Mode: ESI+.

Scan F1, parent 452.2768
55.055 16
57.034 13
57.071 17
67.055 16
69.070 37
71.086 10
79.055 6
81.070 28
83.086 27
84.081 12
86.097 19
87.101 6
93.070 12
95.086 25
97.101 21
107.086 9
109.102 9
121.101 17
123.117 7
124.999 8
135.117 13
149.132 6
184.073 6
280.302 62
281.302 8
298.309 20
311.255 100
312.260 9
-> The ion is C21H43NO7P+. Class: Glycerophospholipids. (p = 1.00).
Peak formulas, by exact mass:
  280.302 = C19H38N+
  184.073 = C5H15NO4P+
  135.117 = C10H15+
  124.999 = C2H6O4P+
  123.117 = C9H15+
  121.101 = C9H13+
  109.102 = C8H13+
  107.086 = C8H11+
  97.101 = C7H13+
  95.086 = C7H11+
  93.070 = C7H9+
  86.097 = C5H12N+
  84.081 = C5H10N+
  83.086 = C6H11+
  81.070 = C6H9+
  79.055 = C6H7+
  71.086 = C5H11+
  69.070 = C5H9+
  67.055 = C5H7+
  57.071 = C4H9+
  57.034 = C3H5O+
  55.055 = C4H7+

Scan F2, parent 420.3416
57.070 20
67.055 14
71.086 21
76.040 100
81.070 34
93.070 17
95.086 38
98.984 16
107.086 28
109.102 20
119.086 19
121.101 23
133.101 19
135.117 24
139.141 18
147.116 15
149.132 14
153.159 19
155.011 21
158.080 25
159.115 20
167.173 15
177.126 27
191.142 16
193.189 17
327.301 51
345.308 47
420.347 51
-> By mass alone: 119.086 C9H11+, 109.102 C8H13+, 107.086 C8H11+, 95.086 C7H11+, 93.070 C7H9+, 81.070 C6H9+, 76.040 C2H6NO2+, 71.086 C5H11+, 67.055 C5H7+, 57.070 C4H9+. No formula scored well. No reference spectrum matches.

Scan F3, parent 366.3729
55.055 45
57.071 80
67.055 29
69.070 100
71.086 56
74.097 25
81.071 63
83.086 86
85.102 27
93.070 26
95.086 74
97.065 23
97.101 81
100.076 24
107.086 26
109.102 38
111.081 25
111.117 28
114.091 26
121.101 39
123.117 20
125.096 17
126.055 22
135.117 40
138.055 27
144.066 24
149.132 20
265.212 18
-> Likely formula C24H47NO ([M+H]+, ion C24H48NO+). Class: Fatty Acyls. (p = 0.93).
Peak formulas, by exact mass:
  135.117 = C10H15+
  125.096 = C8H13O+
  123.117 = C9H15+
  121.101 = C9H13+
  114.091 = C6H12NO+
  111.117 = C8H15+
  111.081 = C7H11O+
  109.102 = C8H13+
  107.086 = C8H11+
  100.076 = C5H10NO+
  97.101 = C7H13+
  97.065 = C6H9O+
  95.086 = C7H11+
  93.070 = C7H9+
  85.102 = C6H13+
  83.086 = C6H11+
  81.071 = C6H9+
  74.097 = C4H12N+
  71.086 = C5H11+
  69.070 = C5H9+
  67.055 = C5H7+
  57.071 = C4H9+
  55.055 = C4H7+

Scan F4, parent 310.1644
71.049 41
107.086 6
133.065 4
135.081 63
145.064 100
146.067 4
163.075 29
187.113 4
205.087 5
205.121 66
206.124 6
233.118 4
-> Likely formula C16H20O5 ([M+NH4]+, ion C16H24NO5+).

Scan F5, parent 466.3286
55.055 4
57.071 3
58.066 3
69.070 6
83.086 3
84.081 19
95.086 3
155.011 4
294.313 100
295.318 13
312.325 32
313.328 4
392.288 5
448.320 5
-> The ion is C23H49NO6P+.

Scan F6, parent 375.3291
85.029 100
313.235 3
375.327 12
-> By mass alone: 85.029 C4H5O2+. Tentative formulas, best first: C22H47O2S+, score 0.08. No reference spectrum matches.

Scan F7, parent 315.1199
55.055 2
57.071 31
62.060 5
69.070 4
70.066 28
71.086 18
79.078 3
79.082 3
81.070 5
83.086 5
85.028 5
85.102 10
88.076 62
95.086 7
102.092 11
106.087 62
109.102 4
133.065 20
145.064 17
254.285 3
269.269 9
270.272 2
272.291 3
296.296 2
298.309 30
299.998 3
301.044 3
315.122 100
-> By mass alone: 109.102 C8H13+, 106.087 C4H12NO2+, 102.092 C5H12NO+, 95.086 C7H11+, 88.076 C4H10NO+, 85.102 C6H13+, 85.028 C4H5O2+, 83.086 C6H11+, 81.070 C6H9+, 71.086 C5H11+, 70.066 C4H8N+, 69.070 C5H9+, 62.060 C2H8NO+, 57.071 C4H9+. No formula scored well. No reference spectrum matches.

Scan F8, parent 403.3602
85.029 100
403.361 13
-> By mass alone: 85.029 C4H5O2+. Tentative formulas, best first: C24H51O2S+, score 0.75. If right, neutral C24H50O2S, [M+H]+. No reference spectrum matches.

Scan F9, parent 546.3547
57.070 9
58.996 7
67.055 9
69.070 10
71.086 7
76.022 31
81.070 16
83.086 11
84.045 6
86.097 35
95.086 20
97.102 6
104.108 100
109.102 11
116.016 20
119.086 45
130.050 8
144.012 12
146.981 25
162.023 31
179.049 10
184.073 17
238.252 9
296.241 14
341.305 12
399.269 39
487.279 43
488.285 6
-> Likely the lipid LPC 18:0 (C26H54NO7P, [M+Na]+). Another ion of the same compound would help confirm this. (p = 0.81).
Peak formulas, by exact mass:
  341.305 = C21H41O3+
  184.073 = C9H12O4+•
  130.050 = C5H8NO3+
  119.086 = C9H11+
  109.102 = C8H13+
  104.108 = C5H14NO+
  97.102 = C7H13+
  95.086 = C7H11+
  86.097 = C5H12N+
  84.045 = C4H6NO+
  83.086 = C6H11+
  81.070 = C6H9+
  71.086 = C5H11+
  69.070 = C5H9+
  67.055 = C5H7+
  57.070 = C4H9+

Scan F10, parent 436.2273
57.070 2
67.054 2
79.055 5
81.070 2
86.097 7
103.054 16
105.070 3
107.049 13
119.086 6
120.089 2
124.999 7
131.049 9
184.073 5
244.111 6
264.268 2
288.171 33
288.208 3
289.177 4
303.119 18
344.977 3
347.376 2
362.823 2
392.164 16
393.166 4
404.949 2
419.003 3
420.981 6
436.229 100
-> Tentative composition C30H30NO2+.

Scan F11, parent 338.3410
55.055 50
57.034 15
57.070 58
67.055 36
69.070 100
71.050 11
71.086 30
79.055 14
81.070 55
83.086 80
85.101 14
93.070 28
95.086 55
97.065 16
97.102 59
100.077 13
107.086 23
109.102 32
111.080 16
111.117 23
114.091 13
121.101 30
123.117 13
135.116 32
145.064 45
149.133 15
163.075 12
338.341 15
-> Likely formula C22H43NO ([M+H]+, ion C22H44NO+). Class: Fatty Acyls. (p = 0.89).
Peak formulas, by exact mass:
  338.341 = precursor
  149.133 = C11H17+
  123.117 = C9H15+
  121.101 = C9H13+
  114.091 = C6H12NO+
  111.117 = C8H15+
  111.080 = C7H11O+
  109.102 = C8H13+
  107.086 = C8H11+
  100.077 = C5H10NO+
  97.102 = C7H13+
  97.065 = C6H9O+
  95.086 = C7H11+
  93.070 = C7H9+
  85.101 = C6H13+
  83.086 = C6H11+
  81.070 = C6H9+
  79.055 = C6H7+
  71.086 = C5H11+
  71.050 = C4H7O+
  69.070 = C5H9+
  67.055 = C5H7+
  57.070 = C4H9+
  57.034 = C3H5O+
  55.055 = C4H7+

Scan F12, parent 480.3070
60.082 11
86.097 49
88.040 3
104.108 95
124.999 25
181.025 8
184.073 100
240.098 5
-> The ion is C23H47NO7P+. Class: Glycerophospholipids. (p = 1.00).
Peak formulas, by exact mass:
  104.108 = C5H14NO+
  86.097 = C5H12N+
  60.082 = C3H10N+

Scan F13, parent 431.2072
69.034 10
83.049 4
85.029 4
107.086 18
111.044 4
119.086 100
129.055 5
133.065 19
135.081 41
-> Tentative composition C24H31O7+. (p = 0.63).
Peak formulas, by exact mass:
  135.081 = C9H11O+
  133.065 = C9H9O+
  129.055 = C6H9O3+
  119.086 = C9H11+
  107.086 = C8H11+
  85.029 = C4H5O2+
  69.034 = C4H5O+

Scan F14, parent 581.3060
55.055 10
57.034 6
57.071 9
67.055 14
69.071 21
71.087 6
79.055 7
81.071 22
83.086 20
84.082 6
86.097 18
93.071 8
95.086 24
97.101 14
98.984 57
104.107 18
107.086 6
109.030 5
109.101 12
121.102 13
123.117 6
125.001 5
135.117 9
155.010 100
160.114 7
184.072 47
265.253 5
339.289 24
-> By mass alone: 135.117 C10H15+, 123.117 C9H15+, 121.102 C9H13+, 107.086 C8H11+, 97.101 C7H13+, 95.086 C7H11+, 86.097 C5H12N+, 84.082 C5H10N+, 83.086 C6H11+, 81.071 C6H9+, 79.055 C6H7+, 69.071 C5H9+, 57.071 C4H9+, 55.055 C4H7+. No formula scored well. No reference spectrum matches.

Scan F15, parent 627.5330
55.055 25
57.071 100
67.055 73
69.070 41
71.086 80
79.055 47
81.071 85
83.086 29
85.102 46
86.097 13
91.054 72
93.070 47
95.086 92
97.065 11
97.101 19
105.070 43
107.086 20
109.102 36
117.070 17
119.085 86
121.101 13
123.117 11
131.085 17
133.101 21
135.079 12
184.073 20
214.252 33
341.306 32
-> By mass alone: 133.101 C10H13+, 123.117 C9H15+, 117.070 C9H9+, 109.102 C8H13+, 107.086 C8H11+, 105.070 C8H9+, 97.065 C6H9O+, 95.086 C7H11+, 93.070 C7H9+, 91.054 C7H7+, 86.097 C5H12N+, 85.102 C6H13+, 83.086 C6H11+, 81.071 C6H9+, 79.055 C6H7+, 71.086 C5H11+, 69.070 C5H9+, 67.055 C5H7+, 57.071 C4H9+, 55.055 C4H7+. No formula scored well. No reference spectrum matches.

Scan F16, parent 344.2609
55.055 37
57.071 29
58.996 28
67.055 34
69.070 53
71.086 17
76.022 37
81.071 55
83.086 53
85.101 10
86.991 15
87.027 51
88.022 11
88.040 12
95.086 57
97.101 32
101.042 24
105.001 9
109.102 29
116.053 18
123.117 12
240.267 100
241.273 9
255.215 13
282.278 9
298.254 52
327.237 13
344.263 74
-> Likely formula C19H37NO2S ([M+H]+, ion C19H38NO2S+). Class: Carboxylic acids and derivatives. (p = 0.98).
Possible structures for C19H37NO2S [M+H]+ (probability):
  CCCCCCCCCCCCCCCC1NC(C(=O)O)CS1 (in silico) 0.21
  not listed 0.79
Peak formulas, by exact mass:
  344.263 = precursor
  327.237 = C19H35O2S+
  255.215 = C16H31S+
  123.117 = C9H15+
  116.053 = C5H10NS+
  109.102 = C8H13+
  105.001 = C3H5O2S+
  101.042 = C5H9S+
  97.101 = C7H13+
  95.086 = C7H11+
  88.040 = C3H6NO2+
  88.022 = C3H6NS+
  87.027 = C4H7S+
  86.991 = C3H3OS+
  85.101 = C6H13+
  83.086 = C6H11+
  81.071 = C6H9+
  76.022 = C2H6NS+
  71.086 = C5H11+
  69.070 = C5H9+
  67.055 = C5H7+
  58.996 = C2H3S+
  57.071 = C4H9+
  55.055 = C4H7+

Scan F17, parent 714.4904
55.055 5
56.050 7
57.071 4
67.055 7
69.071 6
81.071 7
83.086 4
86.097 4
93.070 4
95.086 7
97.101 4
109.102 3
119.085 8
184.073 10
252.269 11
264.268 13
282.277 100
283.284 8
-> By mass alone: 95.086 C7H11+, 81.071 C6H9+, 69.071 C5H9+, 67.055 C5H7+, 56.050 C3H6N+. No formula scored well. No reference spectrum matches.

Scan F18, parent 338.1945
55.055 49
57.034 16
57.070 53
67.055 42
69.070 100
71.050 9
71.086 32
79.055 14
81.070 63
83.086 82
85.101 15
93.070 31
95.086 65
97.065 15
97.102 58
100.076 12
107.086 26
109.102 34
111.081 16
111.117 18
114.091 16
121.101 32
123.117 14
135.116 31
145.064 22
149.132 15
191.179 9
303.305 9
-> Mass differences fit C8H13NO5 to 135.116. By mass alone: 123.117 C9H15+, 114.091 C6H12NO+, 111.117 C8H15+, 111.081 C7H11O+, 109.102 C8H13+, 107.086 C8H11+, 100.076 C5H10NO+, 97.102 C7H13+, 97.065 C6H9O+, 95.086 C7H11+, 93.070 C7H9+, 85.101 C6H13+, 83.086 C6H11+, 81.070 C6H9+, 79.055 C6H7+, 71.086 C5H11+, 71.050 C4H7O+, 69.070 C5H9+, 67.055 C5H7+, 57.070 C4H9+, 57.034 C3H5O+, 55.055 C4H7+. No formula scored well. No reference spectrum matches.

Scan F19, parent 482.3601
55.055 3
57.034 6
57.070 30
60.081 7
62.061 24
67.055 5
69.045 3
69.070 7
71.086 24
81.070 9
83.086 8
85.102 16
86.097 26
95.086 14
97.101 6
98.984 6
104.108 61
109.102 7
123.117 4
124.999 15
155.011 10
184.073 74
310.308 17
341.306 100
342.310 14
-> Tentatively the lipid LPC O-16:0 (C24H52NO6P, [M+H]+). (p = 0.61).
Peak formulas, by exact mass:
  341.306 = C21H41O3+
  155.011 = C3H8O5P+
  109.102 = C8H13+
  104.108 = C5H14NO+
  98.984 = H4O4P+
  97.101 = C7H13+
  95.086 = C7H11+
  86.097 = C5H12N+
  85.102 = C6H13+
  83.086 = C6H11+
  81.070 = C6H9+
  71.086 = C5H11+
  69.070 = C5H9+
  67.055 = C5H7+
  62.061 = C2H8NO+
  60.081 = C3H10N+
  57.070 = C4H9+
  57.034 = C3H5O+

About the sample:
Source given for the study: Rattus norvegicus
Mass spectrometer: Thermo Q Exactive HF-X Orbitrap
Method: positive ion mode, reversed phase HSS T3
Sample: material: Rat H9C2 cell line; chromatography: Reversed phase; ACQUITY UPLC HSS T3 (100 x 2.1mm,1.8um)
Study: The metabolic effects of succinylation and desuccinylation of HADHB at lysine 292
